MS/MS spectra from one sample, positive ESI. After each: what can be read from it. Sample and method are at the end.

{"spectrum": "F1", "precursor": 259.1721, "mass": [115.0563,128.0641,129.0713,131.0513,137.0620,143.0512,143.0871,144.0565,145.0659,157.0665,160.0537,161.0621,162.0694,163.0775,171.0827,174.0699,175.0779,176.0840,185.0984,189.0934,203.1089,259.1719], "int": [347,251,498,315,260,999,222,141,187,654,220,315,230,262,334,210,894,262,209,797,386,383], "annotation": ["","","C10H9+","","","C10H7O+","C11H11+","","C10H9O+","C11H9O+","C10H8O2+•","","C10H10O2+•","C10H11O2+","C12H11O+","C11H10O2+•","","","C13H13O+","C12H13O2+","C13H15O2+","C17H23O2+ precursor"]}
C17H23O2+; most likely C17H22O2 as [M+H]+. No structure assigned. Observed at 346 s.

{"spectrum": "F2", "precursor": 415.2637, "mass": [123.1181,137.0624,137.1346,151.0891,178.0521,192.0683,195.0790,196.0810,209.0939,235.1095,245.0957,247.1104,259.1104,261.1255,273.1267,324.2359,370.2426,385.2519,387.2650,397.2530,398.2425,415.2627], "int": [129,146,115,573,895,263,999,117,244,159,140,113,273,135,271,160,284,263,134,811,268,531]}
Low-mass fragments fit 123.1181 C9H15+. Observed at 349 s.

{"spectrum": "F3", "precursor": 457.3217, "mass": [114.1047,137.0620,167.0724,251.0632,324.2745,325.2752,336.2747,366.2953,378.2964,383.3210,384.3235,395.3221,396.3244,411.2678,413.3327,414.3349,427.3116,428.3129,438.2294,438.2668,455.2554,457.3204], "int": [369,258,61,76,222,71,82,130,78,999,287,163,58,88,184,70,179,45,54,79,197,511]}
Low-mass fragments fit 167.0724 C9H11O3+. Formula candidates: C23H45N4O3S+ 0.15. Observed at 349 s.

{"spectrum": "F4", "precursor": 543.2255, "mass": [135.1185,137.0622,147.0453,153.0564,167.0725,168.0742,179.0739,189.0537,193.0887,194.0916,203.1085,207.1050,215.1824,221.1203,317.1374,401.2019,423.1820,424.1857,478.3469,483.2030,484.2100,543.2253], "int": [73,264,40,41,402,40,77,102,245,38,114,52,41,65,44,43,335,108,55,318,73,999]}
Low-mass fragments fit 167.0725 C9H11O3+, 153.0564 C8H9O3+, 135.1185 C10H15+. Observed at 350 s.

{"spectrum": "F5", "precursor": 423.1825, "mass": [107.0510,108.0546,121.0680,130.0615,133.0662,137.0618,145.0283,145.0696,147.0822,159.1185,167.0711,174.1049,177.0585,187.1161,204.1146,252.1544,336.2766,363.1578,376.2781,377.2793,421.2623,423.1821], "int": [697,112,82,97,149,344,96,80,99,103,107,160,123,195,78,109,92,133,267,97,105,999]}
Low-mass fragments fit 159.1185 C12H15+. Observed at 351 s.

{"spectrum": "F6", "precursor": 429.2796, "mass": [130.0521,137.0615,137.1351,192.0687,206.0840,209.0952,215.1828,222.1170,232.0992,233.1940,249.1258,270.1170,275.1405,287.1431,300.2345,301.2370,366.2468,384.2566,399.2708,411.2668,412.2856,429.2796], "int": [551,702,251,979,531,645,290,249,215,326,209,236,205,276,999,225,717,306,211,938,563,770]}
Precursor loses CH2O to 399.2708. Observed at 351 s.

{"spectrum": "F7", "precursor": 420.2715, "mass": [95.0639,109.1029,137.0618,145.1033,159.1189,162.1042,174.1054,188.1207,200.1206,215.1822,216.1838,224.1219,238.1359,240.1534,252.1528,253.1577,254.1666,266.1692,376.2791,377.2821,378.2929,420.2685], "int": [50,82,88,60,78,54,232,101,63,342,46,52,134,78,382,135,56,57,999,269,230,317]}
Low-mass fragments fit 159.1189 C12H15+, 109.1029 C8H13+. Observed at 359 s.

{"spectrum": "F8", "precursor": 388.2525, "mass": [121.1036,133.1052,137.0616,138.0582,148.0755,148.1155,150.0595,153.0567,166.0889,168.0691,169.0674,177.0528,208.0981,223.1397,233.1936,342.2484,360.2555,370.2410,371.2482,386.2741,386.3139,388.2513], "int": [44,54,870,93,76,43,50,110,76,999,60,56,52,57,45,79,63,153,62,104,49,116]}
Low-mass fragments fit 153.0567 C8H9O3+. Observed at 362 s.

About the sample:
Source given for the study: food metagenome
Mass spectrometer: maXis
Extract: ethanol
Material: food and beverage
Method: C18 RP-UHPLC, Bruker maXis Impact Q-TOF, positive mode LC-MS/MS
Data set: Global Foodomics dataset 3500
